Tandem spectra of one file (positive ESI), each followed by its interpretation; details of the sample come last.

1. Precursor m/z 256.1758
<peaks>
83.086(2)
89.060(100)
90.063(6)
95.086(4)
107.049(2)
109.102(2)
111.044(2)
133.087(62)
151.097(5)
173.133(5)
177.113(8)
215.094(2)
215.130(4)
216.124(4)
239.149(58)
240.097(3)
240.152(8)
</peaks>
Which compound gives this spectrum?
Likely pentaethylene glycol, OCCOCCOCCOCCOCCO (C10H22O6, [M+NH4]+). Likely class: Organooxygen compounds. Estimated probability 0.89. Observed at 353 s.
Assigned peaks: 89.060: C4H9O2+ | 95.086: C7H11+ | 133.087: C6H13O3+ | 151.097: C6H15O4+ | 177.113: C8H17O4+ | 239.149: C10H23O6+
Ranked candidates for C10H22O6 [M+NH4]+: pentaethylene glycol, OCCOCCOCCOCCOCCO: 0.89 | something else: 0.11

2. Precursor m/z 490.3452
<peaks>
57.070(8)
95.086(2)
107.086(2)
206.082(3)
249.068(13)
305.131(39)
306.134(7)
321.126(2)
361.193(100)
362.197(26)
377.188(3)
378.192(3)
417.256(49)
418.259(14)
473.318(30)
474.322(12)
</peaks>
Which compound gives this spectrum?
Ion formula probably C29H49NO3P+. Likely class: Benzene and substituted derivatives. This scan alone may not settle the call. Estimated probability 0.77. Observed at 358 s.
Assigned peaks: 57.070: C4H9+ | 249.068: C13H14O3P+ | 305.131: C17H22O3P+ | 361.193: C21H30O3P+ | 417.256: C25H38O3P+ | 473.318: C29H46O3P+
Ranked candidates for C29H45O3P [M+NH4]+: bis(2,4-ditert-butylphenyl) methyl phosphite, COP(Oc1ccc(C(C)(C)C)cc1C(C)(C)C)Oc1ccc(C(C)(C)C)cc1C(C)(C)C: 0.29 | CC(C)(C)c1ccc(OP(C)(=O)Oc2ccc(C(C)(C)C)cc2C(C)(C)C)c(C(C)(C)C)c1: 0.08 | something else: 0.63

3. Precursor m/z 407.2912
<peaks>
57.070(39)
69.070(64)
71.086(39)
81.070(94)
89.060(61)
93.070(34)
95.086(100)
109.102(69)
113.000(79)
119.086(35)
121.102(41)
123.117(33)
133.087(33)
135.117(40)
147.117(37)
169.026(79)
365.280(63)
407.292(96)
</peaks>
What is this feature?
Ion formula probably C23H39N2O4+. This ion alone may not settle the call. Estimated probability 0.64. Observed at 355 s.
Assigned peaks: 57.070: C4H9+ | 69.070: C5H9+ | 71.086: C5H11+ | 81.070: C6H9+ | 93.070: C7H9+ | 95.086: C7H11+ | 109.102: C8H13+ | 119.086: C9H11+ | 121.102: C9H13+ | 123.117: C9H15+ | 135.117: C10H15+ | 147.117: C11H15+ | 365.280: C21H37N2O3+ | 407.292: C23H39N2O4+ precursor

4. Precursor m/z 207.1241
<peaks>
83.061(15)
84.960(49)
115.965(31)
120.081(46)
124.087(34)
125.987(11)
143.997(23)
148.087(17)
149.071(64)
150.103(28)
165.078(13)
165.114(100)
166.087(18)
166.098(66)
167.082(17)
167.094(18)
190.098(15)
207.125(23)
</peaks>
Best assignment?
Ion formula probably C10H15N4O+. Estimated probability 0.50. Observed at 361 s.
Assigned peaks: 83.061: C4H7N2+ | 120.081: C8H10N+ | 124.087: C6H10N3+ | 148.087: C8H10N3+ | 149.071: C8H9N2O+ | 150.103: C8H12N3+ | 165.078: C7H9N4O+ | 165.114: C8H13N4+ | 166.098: C8H12N3O+ | 167.094: C7H11N4O+ | 190.098: C10H12N3O+ | 207.125: C10H15N4O+ precursor

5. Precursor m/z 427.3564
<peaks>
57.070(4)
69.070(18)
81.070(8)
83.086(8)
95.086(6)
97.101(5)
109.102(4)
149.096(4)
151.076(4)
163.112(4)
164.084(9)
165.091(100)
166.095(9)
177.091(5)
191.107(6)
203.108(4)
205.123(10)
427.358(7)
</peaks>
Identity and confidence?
Ion C29H47O2+, likely [M+H]+ of C29H46O2; structure open. Likely class: Prenol lipids. Estimated probability 0.84. Observed at 354 s.
Assigned peaks: 57.070: C4H9+ | 69.070: C5H9+ | 81.070: C6H9+ | 83.086: C6H11+ | 95.086: C7H11+ | 97.101: C7H13+ | 109.102: C8H13+ | 149.096: C10H13O+ | 165.091: C10H13O2+ | 177.091: C11H13O2+ | 191.107: C12H15O2+ | 203.108: C13H15O2+ | 205.123: C13H17O2+ | 427.358: C29H47O2+ precursor
Ranked candidates for C29H46O2 [M+H]+: CC(C)=CCCC(C)=CCCC(C)CCCC1(C)CCc2c(C)c(O)c(C)c(C)c2O1: 0.49 | something else: 0.51

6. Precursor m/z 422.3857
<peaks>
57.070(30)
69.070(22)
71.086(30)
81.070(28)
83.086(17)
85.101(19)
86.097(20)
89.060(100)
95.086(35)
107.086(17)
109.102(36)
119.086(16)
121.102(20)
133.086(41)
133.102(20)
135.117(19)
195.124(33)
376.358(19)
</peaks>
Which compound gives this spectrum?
Ion C23H52NO5+, likely [M+NH4]+ of C23H48O5; structure open. This scan alone may not settle the call. Estimated probability 0.72. Observed at 351 s.
Assigned peaks: 57.070: C4H9+ | 69.070: C5H9+ | 71.086: C5H11+ | 81.070: C6H9+ | 83.086: C6H11+ | 85.101: C6H13+ | 95.086: C7H11+ | 107.086: C8H11+ | 109.102: C8H13+ | 119.086: C9H11+ | 121.102: C9H13+ | 133.102: C10H13+ | 135.117: C10H15+ | 195.124: C8H19O5+
Ranked candidates for C23H48O5 [M+NH4]+: 2-[2-[2-(2-pentadecoxyethoxy)ethoxy]ethoxy]ethanol, CCCCCCCCCCCCCCCOCCOCCOCCOCCO: 0.34 | something else: 0.66

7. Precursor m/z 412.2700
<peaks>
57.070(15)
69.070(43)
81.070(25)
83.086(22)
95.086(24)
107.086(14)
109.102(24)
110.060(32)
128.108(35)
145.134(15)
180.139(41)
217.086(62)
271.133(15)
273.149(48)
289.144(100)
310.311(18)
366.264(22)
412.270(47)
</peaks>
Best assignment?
Mass differences fit CH2O2 to 366.264. Fragments with one fitting formula: 145.134 C7H17N2O+, 128.108 C7H14NO+, 110.060 C6H8NO+, 109.102 C8H13+, 107.086 C8H11+, 95.086 C7H11+, 83.086 C6H11+, 81.070 C6H9+, 69.070 C5H9+, 57.070 C4H9+. Observed at 355 s.

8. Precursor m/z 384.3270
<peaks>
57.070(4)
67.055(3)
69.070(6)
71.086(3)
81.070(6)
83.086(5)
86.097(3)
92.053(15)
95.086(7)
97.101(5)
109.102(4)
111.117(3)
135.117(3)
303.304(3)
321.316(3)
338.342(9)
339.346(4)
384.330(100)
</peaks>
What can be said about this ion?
Fragments with one fitting formula: 135.117 C10H15+, 111.117 C8H15+, 109.102 C8H13+, 97.101 C7H13+, 95.086 C7H11+, 86.097 C5H12N+, 83.086 C6H11+, 81.070 C6H9+, 71.086 C5H11+, 69.070 C5H9+, 67.055 C5H7+, 57.070 C4H9+. Commonly read as 86.097 (leucine or isoleucine immonium), though other structures fit. Observed at 353 s.

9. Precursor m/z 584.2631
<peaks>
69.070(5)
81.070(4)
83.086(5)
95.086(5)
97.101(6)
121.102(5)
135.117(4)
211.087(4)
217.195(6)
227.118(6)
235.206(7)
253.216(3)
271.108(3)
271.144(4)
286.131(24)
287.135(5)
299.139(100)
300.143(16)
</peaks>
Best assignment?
Fragments with one fitting formula: 97.101 C7H13+, 95.086 C7H11+. Observed at 357 s.

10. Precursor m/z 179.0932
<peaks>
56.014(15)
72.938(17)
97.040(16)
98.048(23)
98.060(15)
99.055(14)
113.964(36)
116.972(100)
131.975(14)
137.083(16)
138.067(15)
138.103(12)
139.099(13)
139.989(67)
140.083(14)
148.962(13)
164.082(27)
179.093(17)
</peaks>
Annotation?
Ion formula probably C8H11N4O+. This spectrum alone may not be enough to confirm it. Much of the strong signal is not assigned to this ion. Observed at 362 s.

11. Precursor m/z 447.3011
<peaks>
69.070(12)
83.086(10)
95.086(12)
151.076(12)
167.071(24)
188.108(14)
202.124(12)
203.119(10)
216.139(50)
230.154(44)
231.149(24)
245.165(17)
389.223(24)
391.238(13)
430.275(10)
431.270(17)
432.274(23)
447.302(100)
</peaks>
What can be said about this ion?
Mass differences fit NH3 to 430.275, C4H8 to 391.238. Formula candidates: C29H39N2O2+, score 0.82. Top candidate: [M+H]+ of C29H38N2O2. Assuming C29H39N2O2+: assigned ions: 431.270 C28H35N2O2+, 430.275 C29H36NO2+, 391.238 C25H31N2O2+, 389.223 C25H29N2O2+, 245.165 C15H21N2O+, 231.149 C14H19N2O+, 230.154 C15H20NO+, 216.139 C14H18NO+, 203.119 C12H15N2O+, 202.124 C13H16NO+, 188.108 C12H14NO+, 151.076 C9H11O2+, 95.086 C7H11+, 83.086 C6H11+, 69.070 C5H9+. Observed at 352 s.

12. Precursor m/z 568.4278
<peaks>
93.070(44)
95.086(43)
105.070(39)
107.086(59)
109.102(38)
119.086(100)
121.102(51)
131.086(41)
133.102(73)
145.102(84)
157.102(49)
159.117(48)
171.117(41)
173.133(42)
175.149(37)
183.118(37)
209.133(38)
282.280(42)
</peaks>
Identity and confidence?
Fragments with one fitting formula: 173.133 C13H17+, 171.117 C13H15+, 159.117 C12H15+, 157.102 C12H13+, 145.102 C11H13+, 133.102 C10H13+, 131.086 C10H11+, 121.102 C9H13+, 119.086 C9H11+, 109.102 C8H13+, 107.086 C8H11+, 105.070 C8H9+, 95.086 C7H11+, 93.070 C7H9+. Formula candidates: C36H59NO2P+, score 0.13. Observed at 359 s.

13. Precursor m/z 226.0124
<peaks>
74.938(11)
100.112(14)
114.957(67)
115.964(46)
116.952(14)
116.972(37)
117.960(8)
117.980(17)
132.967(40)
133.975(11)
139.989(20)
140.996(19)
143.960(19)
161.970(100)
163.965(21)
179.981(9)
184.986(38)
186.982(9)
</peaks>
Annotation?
Likely inorganic or metal-containing ion. Estimated probability 0.80. Observed at 360 s.

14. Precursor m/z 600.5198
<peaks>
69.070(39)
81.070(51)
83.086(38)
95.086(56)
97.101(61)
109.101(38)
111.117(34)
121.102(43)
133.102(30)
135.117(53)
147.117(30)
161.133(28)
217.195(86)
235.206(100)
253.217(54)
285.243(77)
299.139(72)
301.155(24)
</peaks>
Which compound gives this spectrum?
Ion C35H70NO6+, likely [M+NH4]+ of C35H66O6; structure open. Estimated probability 0.84. Observed at 359 s.
Assigned peaks: 69.070: C5H9+ | 81.070: C6H9+ | 83.086: C6H11+ | 95.086: C7H11+ | 97.101: C7H13+ | 109.101: C8H13+ | 111.117: C8H15+ | 121.102: C9H13+ | 133.102: C10H13+ | 135.117: C10H15+ | 147.117: C11H15+ | 161.133: C12H17+ | 217.195: C16H25+ | 235.206: C16H27O+ | 253.217: C16H29O2+ | 285.243: C17H33O3+

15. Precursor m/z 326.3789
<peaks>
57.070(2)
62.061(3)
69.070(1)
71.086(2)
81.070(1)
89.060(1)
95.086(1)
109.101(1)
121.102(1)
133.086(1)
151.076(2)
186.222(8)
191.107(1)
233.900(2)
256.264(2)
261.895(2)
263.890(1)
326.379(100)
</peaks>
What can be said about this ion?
Ion formula probably C22H48N+. Observed at 360 s.

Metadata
Organism: Mus musculus
Acquired on: Q-Exactive
Preparation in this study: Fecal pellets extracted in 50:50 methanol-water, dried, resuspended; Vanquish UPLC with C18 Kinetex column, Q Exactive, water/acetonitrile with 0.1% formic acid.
This injection: material: feces
Data set: assorted dataset
